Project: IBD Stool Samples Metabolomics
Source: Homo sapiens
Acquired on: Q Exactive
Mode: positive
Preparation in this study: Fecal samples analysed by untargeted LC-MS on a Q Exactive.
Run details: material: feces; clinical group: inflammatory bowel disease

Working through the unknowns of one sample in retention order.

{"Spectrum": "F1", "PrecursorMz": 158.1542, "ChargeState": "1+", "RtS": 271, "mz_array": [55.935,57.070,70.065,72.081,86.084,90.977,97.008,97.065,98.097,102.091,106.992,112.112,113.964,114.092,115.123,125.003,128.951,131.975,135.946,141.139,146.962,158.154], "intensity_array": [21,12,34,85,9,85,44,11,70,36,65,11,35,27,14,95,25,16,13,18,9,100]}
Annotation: Likely formula C9H19NO ([M+H]+, ion C9H20NO+). Much of the strong signal is not assigned to this ion.

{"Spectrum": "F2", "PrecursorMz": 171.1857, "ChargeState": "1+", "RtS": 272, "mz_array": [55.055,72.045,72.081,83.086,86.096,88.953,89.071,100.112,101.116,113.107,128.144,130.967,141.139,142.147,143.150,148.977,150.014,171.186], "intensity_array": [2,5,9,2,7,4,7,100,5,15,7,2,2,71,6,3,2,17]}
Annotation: Likely formula C10H22N2 ([M+H]+, ion C10H23N2+). Estimated probability 0.89.
Possible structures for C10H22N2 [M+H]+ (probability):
  N,N,N',N'-tetraethylethene-1,2-diamine, CCN(C=CN(CC)CC)CC: 17%
  other: 83%
Annotated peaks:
  171.186 precursor
  128.144 C8H18N+ (loss of C2H5N)
  113.107 C6H13N2+ (loss of C4H10)
  100.112 C6H14N+ (loss of C4H9N)
  86.096 C5H12N+ (loss of C5H11N)
  72.081 C4H10N+ (loss of C6H13N)

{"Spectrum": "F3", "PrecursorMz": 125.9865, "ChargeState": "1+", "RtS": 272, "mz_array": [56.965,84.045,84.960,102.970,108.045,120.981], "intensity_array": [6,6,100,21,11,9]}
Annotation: Likely calcium adduct ion: CaC3H4NO2+. Estimated probability 0.65.

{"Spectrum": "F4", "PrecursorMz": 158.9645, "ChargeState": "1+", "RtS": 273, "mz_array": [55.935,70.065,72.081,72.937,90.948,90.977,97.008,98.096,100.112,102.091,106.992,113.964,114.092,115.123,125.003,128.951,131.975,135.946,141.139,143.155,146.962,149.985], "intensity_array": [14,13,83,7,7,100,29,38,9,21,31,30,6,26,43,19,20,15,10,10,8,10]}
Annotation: No formula scored well. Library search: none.

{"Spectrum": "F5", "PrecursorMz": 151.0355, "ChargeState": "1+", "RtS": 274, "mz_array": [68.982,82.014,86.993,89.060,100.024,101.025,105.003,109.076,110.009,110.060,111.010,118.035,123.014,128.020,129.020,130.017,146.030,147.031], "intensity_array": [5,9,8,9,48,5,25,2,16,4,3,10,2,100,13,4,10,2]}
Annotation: Likely magnesium adduct ion: MgC5H7N2O2+. Estimated probability 0.79.

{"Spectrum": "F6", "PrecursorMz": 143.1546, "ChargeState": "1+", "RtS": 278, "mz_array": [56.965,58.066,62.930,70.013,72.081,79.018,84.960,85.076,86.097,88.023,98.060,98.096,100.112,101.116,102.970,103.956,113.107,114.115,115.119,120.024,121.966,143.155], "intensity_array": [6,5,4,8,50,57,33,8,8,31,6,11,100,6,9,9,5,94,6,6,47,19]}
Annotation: Likely formula C8H18N2 ([M+H]+, ion C8H19N2+). Estimated probability 0.81.
Annotated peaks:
  143.155 precursor
  113.107 C6H13N2+ (loss of C2H6)
  100.112 C6H14N+ (loss of C2H5N)
  98.096 C6H12N+ (loss of C2H7N)
  86.097 C5H12N+ (loss of C3H7N)
  85.076 C4H9N2+ (loss of C4H10)
  72.081 C4H10N+ (loss of C4H9N)
  58.066 C3H8N+ (loss of C5H11N)

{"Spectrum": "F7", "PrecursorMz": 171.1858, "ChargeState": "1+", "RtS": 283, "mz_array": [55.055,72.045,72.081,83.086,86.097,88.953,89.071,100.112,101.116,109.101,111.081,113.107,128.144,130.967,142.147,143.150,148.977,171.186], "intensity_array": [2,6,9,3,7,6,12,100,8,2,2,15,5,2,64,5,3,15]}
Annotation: Likely formula C10H22N2 ([M+H]+, ion C10H23N2+). Estimated probability 0.89.
Possible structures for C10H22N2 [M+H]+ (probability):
  N,N,N',N'-tetraethylethene-1,2-diamine, CCN(C=CN(CC)CC)CC: 17%
  other: 83%
Annotated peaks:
  171.186 precursor
  128.144 C8H18N+ (loss of C2H5N)
  113.107 C6H13N2+ (loss of C4H10)
  100.112 C6H14N+ (loss of C4H9N)
  86.097 C5H12N+ (loss of C5H11N)
  72.081 C4H10N+ (loss of C6H13N)

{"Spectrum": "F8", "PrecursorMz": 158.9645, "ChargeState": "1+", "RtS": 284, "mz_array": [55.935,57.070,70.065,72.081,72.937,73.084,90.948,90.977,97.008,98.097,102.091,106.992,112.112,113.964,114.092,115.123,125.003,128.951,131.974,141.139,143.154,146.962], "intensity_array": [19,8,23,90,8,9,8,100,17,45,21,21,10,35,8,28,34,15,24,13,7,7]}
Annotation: Reads as inorganic or metal-containing ion. A better scan would help confirm this. Estimated probability 0.78.

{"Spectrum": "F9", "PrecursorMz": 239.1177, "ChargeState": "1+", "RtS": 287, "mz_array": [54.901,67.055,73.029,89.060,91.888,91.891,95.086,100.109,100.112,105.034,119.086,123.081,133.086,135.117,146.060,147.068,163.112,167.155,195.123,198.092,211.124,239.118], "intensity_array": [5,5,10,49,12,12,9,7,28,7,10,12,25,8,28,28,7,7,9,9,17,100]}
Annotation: Best ion formula, uncertain: C15H15N2O+. This spectrum alone may not be enough to confirm it.

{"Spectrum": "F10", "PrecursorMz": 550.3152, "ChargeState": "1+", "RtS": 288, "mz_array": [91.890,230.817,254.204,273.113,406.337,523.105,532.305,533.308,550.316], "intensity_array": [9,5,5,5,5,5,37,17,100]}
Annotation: Likely formula C31H45NO6 ([M+Na]+, ion C31H45NNaO6+). A better scan would help confirm this. Estimated probability 0.70.
Annotated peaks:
  550.316 precursor
  532.305 C31H43NNaO5+ (loss of H2O)
  273.113 C16H17O4+
  254.204 C19H26+•

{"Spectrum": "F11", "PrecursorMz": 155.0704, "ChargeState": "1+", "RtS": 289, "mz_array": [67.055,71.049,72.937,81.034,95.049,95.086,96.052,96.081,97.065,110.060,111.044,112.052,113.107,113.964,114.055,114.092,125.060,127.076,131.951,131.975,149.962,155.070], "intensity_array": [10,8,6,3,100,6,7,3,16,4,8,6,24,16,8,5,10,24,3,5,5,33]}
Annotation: Likely formula C8H10O3 ([M+H]+, ion C8H11O3+). Estimated probability 0.73.
Annotated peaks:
  155.070 precursor
  127.076 C7H11O2+ (loss of CO)
  125.060 C7H9O2+ (loss of CH2O)
  111.044 C6H7O2+ (loss of C2H4O)
  97.065 C6H9O+ (loss of C2H2O2)
  95.049 C6H7O+ (loss of C2H4O2)
  71.049 C4H7O+ (loss of C4H4O2)
  67.055 C5H7+ (loss of C3H4O3)

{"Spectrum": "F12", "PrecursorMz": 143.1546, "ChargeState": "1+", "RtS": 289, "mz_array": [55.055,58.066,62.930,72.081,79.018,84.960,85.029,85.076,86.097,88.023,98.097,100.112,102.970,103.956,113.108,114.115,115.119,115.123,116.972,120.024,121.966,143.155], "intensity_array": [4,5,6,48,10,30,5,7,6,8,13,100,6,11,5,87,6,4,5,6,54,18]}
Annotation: Likely formula C8H18N2 ([M+H]+, ion C8H19N2+). Estimated probability 0.80.
Annotated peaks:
  143.155 precursor
  113.108 C6H13N2+ (loss of C2H6)
  100.112 C6H14N+ (loss of C2H5N)
  98.097 C6H12N+ (loss of C2H7N)
  86.097 C5H12N+ (loss of C3H7N)
  85.076 C4H9N2+ (loss of C4H10)
  72.081 C4H10N+ (loss of C4H9N)
  58.066 C3H8N+ (loss of C5H11N)

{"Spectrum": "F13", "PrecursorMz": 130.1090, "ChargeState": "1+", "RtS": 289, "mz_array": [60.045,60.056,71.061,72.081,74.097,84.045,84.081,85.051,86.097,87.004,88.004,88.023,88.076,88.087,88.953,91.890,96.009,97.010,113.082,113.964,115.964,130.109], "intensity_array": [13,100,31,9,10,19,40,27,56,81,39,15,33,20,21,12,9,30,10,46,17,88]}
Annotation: Likely formula C4H11N5 ([M+H]+, ion C4H12N5+).

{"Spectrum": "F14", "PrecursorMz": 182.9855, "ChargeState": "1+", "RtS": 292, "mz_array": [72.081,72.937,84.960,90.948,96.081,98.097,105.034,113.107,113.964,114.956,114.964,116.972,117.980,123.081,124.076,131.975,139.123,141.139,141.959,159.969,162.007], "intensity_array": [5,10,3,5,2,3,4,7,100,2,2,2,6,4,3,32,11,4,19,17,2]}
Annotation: Reads as inorganic or metal-containing ion. Estimated probability 0.80.

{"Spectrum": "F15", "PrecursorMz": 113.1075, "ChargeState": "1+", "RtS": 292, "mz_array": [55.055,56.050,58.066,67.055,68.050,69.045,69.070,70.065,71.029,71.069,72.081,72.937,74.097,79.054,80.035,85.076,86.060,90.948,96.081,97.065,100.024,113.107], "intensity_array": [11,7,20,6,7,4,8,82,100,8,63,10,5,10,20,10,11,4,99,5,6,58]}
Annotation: Ion formula C6H13N2+; adduct and structure open. Estimated probability 1.00.
Annotated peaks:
  113.107 precursor
  96.081 C6H10N+ (loss of NH3)
  85.076 C4H9N2+ (loss of C2H4)
  74.097 C4H12N+ (loss of C2HN)
  72.081 C4H10N+ (loss of C2H3N)
  70.065 C4H8N+ (loss of C2H5N)
  69.070 C5H9+ (loss of CH4N2)
  69.045 C3H5N2+ (loss of C3H8)
  68.050 C4H6N+ (loss of C2H7N)
  67.055 C5H7+ (loss of CH6N2)
  58.066 C3H8N+ (loss of C3H5N)
  56.050 C3H6N+ (loss of C3H7N)
  55.055 C4H7+ (loss of C2H6N2)

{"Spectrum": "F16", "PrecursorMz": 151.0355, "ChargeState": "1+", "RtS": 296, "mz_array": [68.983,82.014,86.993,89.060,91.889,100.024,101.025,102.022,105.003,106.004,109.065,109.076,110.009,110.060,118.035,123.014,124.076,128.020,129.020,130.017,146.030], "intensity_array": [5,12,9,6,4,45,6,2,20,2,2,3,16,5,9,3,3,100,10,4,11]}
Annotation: Likely magnesium adduct ion: MgC5H7N2O2+. Estimated probability 0.79.

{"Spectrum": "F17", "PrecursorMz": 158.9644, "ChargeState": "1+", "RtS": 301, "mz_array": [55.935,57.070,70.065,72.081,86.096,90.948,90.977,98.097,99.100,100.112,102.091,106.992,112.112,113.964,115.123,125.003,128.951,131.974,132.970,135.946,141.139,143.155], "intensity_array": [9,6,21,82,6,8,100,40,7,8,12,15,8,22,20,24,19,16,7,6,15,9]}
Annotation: No formula scored well. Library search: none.

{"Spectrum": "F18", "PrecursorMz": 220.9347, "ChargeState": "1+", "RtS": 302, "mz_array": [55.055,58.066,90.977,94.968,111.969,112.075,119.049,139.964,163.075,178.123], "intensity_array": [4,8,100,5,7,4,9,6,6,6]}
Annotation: Reads as inorganic or metal-containing ion. Estimated probability 0.80.

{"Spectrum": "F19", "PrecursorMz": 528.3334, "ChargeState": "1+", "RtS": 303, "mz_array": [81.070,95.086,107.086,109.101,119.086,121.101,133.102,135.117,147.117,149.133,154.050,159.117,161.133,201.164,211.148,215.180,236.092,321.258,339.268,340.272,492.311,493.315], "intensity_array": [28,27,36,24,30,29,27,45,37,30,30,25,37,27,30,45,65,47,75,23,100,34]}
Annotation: Likely formula C31H45NO6 ([M+H]+, ion C31H46NO6+). Likely class: Steroids and steroid derivatives. Estimated probability 0.89.
Possible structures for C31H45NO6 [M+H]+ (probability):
  CC(CCC(=O)Nc1ccc(O)c(C(=O)O)c1)C1CCC2C3CCC4CC(O)CCC4(C)C3CC(O)C12C (in silico): 15%
  CC(CCC(=O)Nc1ccc(O)c(C(=O)O)c1)C1CCC2C3C(O)CC4CC(O)CCC4(C)C3CCC12C: 6%
  other: 79%
Annotated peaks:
  492.311 C31H42NO4+ (loss of 2 H2O)
  339.268 C24H35O+ (loss of C7H11NO5)
  321.258 C24H33+
  236.092 C12H14NO4+
  215.180 C16H23+
  211.148 C16H19+
  201.164 C15H21+
  161.133 C12H17+
  159.117 C12H15+
  154.050 C7H8NO3+
  149.133 C11H17+
  147.117 C11H15+
  135.117 C10H15+
  133.102 C10H13+
  121.101 C9H13+
  119.086 C9H11+
  109.101 C8H13+
  107.086 C8H11+
  95.086 C7H11+
  81.070 C6H9+

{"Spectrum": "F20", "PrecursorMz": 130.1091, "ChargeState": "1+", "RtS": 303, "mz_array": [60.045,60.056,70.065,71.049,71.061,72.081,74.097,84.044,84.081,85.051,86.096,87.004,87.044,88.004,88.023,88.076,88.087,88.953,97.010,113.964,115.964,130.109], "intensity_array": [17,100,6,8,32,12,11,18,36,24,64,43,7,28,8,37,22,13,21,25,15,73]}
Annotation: Likely formula C4H11N5 ([M+H]+, ion C4H12N5+).

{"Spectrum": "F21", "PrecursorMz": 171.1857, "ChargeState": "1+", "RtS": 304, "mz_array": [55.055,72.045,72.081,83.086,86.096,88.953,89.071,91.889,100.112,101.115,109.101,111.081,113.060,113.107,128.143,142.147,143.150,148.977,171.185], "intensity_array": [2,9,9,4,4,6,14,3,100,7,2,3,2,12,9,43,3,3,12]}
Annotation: Likely formula C10H22N2 ([M+H]+, ion C10H23N2+). Estimated probability 0.88.
Possible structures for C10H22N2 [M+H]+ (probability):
  N,N,N',N'-tetraethylethene-1,2-diamine, CCN(C=CN(CC)CC)CC: 17%
  other: 83%
Annotated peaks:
  171.185 precursor
  128.143 C8H18N+ (loss of C2H5N)
  113.107 C6H13N2+ (loss of C4H10)
  100.112 C6H14N+ (loss of C4H9N)
  83.086 C6H11+ (loss of C4H12N2)
  72.081 C4H10N+ (loss of C6H13N)

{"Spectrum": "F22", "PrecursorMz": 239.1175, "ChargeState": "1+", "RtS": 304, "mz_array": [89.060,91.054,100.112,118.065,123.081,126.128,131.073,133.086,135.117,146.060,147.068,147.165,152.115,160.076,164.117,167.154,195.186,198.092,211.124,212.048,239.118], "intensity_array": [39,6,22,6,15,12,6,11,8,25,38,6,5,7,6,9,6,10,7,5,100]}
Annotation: Best ion formula, uncertain: C15H15N2O+. A better scan would help confirm this.
